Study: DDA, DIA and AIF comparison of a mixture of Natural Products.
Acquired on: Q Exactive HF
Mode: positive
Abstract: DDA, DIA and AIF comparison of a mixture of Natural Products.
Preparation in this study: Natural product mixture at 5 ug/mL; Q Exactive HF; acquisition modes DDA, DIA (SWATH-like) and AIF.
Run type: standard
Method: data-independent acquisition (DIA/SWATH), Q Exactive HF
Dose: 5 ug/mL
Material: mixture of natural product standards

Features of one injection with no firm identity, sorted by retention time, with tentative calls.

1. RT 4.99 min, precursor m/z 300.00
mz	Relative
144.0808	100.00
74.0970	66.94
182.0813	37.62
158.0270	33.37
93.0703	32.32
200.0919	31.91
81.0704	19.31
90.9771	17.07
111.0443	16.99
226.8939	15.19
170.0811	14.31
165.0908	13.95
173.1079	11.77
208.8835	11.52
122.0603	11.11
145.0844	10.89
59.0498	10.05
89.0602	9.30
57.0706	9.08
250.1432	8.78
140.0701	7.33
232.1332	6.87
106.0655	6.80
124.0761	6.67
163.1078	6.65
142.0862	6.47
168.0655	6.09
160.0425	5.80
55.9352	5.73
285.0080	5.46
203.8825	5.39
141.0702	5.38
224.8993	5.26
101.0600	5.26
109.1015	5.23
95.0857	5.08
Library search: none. No formula scored well. By mass alone: 95.0857 C7H11+, 93.0703 C7H9+, 89.0602 C4H9O2+, 81.0704 C6H9+, 74.0970 C4H12N+.

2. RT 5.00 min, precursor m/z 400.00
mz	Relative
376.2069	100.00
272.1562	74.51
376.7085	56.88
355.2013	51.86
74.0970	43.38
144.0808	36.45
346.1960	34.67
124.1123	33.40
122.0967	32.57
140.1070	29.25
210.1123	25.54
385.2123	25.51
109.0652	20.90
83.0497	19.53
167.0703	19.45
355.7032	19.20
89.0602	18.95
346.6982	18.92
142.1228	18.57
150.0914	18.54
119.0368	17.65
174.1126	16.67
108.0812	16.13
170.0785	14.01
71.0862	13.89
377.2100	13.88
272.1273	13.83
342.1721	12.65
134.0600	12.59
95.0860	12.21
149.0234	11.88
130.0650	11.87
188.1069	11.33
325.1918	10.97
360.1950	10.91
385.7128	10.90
Probably not a sample metabolite as such: iron adduct ion, FeC15H17O7Cl+. This scan alone may not settle the call. Estimated probability 0.71.

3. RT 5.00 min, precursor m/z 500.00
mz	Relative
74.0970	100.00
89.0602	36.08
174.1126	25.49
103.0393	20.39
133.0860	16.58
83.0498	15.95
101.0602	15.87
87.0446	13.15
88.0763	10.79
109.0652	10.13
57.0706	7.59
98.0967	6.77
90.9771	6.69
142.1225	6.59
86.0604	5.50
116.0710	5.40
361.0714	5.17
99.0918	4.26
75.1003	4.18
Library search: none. No formula scored well. By mass alone: 174.1126 C8H16NO3+, 142.1225 C8H16NO+, 133.0860 C6H13O3+, 116.0710 C5H10NO2+, 109.0652 C7H9O+, 103.0393 C4H7O3+, 101.0602 C5H9O2+, 98.0967 C6H12N+, 89.0602 C4H9O2+, 88.0763 C4H10NO+, 87.0446 C4H7O2+, 86.0604 C4H8NO+, 83.0498 C5H7O+, 74.0970 C4H12N+.
